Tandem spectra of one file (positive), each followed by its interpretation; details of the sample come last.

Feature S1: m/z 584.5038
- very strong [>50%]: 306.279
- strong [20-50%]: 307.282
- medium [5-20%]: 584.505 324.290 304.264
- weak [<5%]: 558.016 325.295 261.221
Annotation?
C38H66NO3+; most likely C38H65NO3 as [M+H]+. No structure assigned. Class: Fatty Acyls. It comes off at 10.2 min.
Possible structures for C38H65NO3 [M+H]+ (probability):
  CCC=CCC=CCC=CCCCCCCCC(=O)NCCOC(=O)CCCCCCCC=CCC=CCCCCC (in silico), p=0.11
  not listed, p=0.89
Peak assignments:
  584.505 C38H66NO3+ precursor
  324.290 C20H38NO2+
  306.279 C20H36NO+
  304.264 C20H34NO+

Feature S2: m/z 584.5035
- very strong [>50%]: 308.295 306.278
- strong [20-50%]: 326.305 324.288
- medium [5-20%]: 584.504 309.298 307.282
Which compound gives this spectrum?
Tentative composition C36H67NNaO3+. Another ion of the same compound would help confirm this. It comes off at 11.9 min.
Peak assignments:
  584.504 C36H67NNaO3+ precursor
  326.305 C20H40NO2+
  324.288 C18H39NNaO2+
  308.295 C20H38NO+
  306.278 C18H37NNaO+

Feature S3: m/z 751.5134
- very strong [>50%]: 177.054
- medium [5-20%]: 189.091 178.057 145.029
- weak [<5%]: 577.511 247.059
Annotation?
Tentative composition C46H71O8+. It comes off at 11.5 min.
Possible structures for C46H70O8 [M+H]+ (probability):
  1,26-Hexacosanediol diferulate, COc1cc(C=CC(=O)OCCCCCCCCCCCCCCCCCCCCCCCCCCOC(=O)C=Cc2ccc(O)c(OC)c2)ccc1O, p=0.11
  not listed, p=0.89
Peak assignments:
  189.091 C12H13O2+
  177.054 C10H9O3+
  145.029 C9H5O2+

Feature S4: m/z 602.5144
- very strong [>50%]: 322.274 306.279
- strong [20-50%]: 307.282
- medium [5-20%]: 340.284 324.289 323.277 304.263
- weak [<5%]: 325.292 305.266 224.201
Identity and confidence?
Tentative formulas, best first: C38H68NO4+ 0.87. If C38H68NO4+: peaks explained: 340.284 C20H38NO3+, 324.289 C20H38NO2+, 322.274 C20H36NO2+, 306.279 C20H36NO+, 304.263 C20H34NO+. It comes off at 10.6 min.

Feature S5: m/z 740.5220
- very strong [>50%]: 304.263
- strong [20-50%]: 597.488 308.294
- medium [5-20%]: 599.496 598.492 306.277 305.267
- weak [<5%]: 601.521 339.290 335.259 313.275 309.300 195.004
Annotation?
[M+H]+ of C41H74NO8P; a weak lead is CCC=CCC=CCC=CCCCCCCCC(=O)OCC(O)COP(=O)(O)OCCNC(=O)CCCCCCCC=CCCCCCCCC or something close to it. Class: Glycerophospholipids. It comes off at 10.2 min.
Possible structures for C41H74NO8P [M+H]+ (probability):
  CCC=CCC=CCC=CCCCCCCCC(=O)OCC(O)COP(=O)(O)OCCNC(=O)CCCCCCCC=CCCCCCCCC, p=0.40
  not listed, p=0.60
Peak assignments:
  339.290 C21H39O3+
  313.275 C19H37O3+
  308.294 C20H38NO+
  304.263 C20H34NO+

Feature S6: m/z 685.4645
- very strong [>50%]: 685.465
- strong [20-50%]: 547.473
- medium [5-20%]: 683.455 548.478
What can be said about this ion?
C39H66NaO8+; most likely C39H66O8 as [M+Na]+. No structure assigned. Class: Cinnamic acids and derivatives. Another ion of the same compound would help confirm this. It comes off at 10.4 min.

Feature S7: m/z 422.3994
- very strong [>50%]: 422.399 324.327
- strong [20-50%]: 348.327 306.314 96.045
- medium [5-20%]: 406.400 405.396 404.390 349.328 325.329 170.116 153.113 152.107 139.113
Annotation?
Precursor loses H2O to 404.390. It comes off at 10.5 min.

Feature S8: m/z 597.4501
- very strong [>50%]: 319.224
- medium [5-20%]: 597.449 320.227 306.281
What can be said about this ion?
Tentative composition C36H62NaO5+. Another ion of the same compound would help confirm this. It comes off at 10.3 min.
Peak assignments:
  597.449 C36H62NaO5+ precursor
  319.224 C18H32NaO3+

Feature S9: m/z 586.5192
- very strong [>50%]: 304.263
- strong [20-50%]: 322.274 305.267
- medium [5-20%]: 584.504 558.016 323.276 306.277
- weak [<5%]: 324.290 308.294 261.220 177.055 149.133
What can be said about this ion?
Tentative composition C38H68NO3+. A better scan would help confirm this. It comes off at 10.7 min.

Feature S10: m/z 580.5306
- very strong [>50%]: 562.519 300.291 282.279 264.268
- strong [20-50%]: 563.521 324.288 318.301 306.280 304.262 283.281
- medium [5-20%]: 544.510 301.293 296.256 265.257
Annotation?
The ion is C36H70NO4+. It comes off at 10.6 min.

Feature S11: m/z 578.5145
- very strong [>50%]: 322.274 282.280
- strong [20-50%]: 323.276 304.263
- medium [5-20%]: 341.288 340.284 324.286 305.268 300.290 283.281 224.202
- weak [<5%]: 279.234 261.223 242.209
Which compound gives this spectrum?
Tentative formulas, best first: C36H68NO4+ 0.86. If C36H68NO4+: fragment formulas: 340.284 C20H38NO3+, 322.274 C20H36NO2+, 300.290 C18H38NO2+, 282.280 C18H36NO+, 224.202 C14H26NO+. It comes off at 11.0 min.

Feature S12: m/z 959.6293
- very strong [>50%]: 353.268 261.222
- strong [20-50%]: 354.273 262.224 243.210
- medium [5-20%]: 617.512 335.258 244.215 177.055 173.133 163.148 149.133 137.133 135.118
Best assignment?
By mass alone: 173.133 C13H17+, 163.148 C12H19+, 149.133 C11H17+, 137.133 C10H17+. It comes off at 10.0 min.

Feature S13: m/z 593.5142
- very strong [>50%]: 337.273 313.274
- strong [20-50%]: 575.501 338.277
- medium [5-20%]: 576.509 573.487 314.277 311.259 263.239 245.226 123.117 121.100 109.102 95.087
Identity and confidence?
Tentative composition C37H69O5+. It comes off at 10.2 min.
Peak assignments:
  337.273 C21H37O3+
  313.274 C19H37O3+
  311.259 C19H35O3+
  245.226 C18H29+
  123.117 C9H15+
  109.102 C8H13+

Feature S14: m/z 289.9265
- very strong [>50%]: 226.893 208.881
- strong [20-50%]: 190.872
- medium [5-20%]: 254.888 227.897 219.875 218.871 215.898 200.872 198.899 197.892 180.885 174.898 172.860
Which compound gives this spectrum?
Reads as inorganic or metal-containing ion. It comes off at 13.4 min.

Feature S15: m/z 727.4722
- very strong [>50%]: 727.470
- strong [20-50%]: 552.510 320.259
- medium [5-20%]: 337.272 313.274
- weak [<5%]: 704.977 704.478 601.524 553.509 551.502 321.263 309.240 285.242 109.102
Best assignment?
By mass alone: 109.102 C8H13+. It comes off at 10.1 min.

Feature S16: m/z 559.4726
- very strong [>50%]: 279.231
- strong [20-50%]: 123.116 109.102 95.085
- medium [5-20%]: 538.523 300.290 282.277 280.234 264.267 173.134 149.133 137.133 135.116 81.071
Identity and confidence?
By mass alone: 137.133 C10H17+, 95.085 C7H11+, 81.071 C6H9+. It comes off at 11.0 min.

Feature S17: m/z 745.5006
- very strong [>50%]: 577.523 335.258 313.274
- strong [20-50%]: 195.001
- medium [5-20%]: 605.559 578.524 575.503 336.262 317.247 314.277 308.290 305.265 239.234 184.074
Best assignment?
C40H74O10P+; most likely C40H73O10P as [M+H]+. No structure assigned. Class: Glycerophospholipids. It comes off at 10.4 min.
Peak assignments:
  575.503 C37H67O4+
  335.258 C21H35O3+
  313.274 C19H37O3+

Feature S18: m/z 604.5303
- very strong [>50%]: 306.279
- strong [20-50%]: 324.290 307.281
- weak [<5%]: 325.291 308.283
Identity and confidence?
Tentative formulas, best first: C38H70NO4+ 0.75. If C38H70NO4+: assigned ions: 324.290 C20H38NO2+, 306.279 C20H36NO+. It comes off at 10.9 min.

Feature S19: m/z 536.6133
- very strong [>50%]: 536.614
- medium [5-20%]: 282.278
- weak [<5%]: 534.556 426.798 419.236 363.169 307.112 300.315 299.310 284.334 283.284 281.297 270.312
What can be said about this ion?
Tentative composition C37H78N+. It comes off at 10.9 min.

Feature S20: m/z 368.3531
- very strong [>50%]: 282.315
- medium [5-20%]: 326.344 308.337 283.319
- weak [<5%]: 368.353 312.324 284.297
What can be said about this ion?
Tentative composition C23H46NO2+. A better scan would help confirm this. It comes off at 10.5 min.
Peak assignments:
  368.353 C23H46NO2+ precursor
  282.315 C19H40N+ (C4H6O2 lost)

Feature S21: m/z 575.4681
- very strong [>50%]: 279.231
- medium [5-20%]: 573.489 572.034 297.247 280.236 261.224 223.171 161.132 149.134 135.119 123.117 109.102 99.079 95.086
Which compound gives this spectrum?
Tentative composition C36H63O5+. Another ion of the same compound would help confirm this. It comes off at 10.3 min.

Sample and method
Source given for the study: food metagenome
MS platform: maXis
Preparation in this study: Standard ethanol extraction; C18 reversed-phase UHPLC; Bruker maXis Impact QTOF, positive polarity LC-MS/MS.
Study design: Global FoodOmics survey of grain, nut, seed and legume foods, each extracted with ethanol and profiled by untargeted LC-MS/MS. The runs compare food types; no intervention is applied.
This injection: material: oat; extract: ethanol; method: C18 RP-UHPLC, positive mode, maXis Impact
Data set: GFOP - Food - Plate11 grain nut
Repository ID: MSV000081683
